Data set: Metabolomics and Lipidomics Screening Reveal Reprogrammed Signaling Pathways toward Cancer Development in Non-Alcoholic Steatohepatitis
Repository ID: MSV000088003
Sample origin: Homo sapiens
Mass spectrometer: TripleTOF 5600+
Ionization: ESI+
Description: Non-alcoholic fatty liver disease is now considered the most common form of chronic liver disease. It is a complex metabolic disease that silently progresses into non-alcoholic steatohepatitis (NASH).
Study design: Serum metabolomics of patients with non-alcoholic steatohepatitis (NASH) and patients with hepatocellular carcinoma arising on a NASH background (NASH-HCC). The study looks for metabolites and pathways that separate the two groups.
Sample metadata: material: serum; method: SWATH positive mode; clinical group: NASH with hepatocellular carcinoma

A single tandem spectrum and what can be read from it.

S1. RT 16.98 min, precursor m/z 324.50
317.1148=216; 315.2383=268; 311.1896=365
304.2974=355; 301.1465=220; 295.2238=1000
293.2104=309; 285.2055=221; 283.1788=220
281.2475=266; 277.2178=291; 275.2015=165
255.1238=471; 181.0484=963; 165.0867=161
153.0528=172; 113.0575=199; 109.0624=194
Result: Likely siloxane background ion. A better scan would help confirm this.
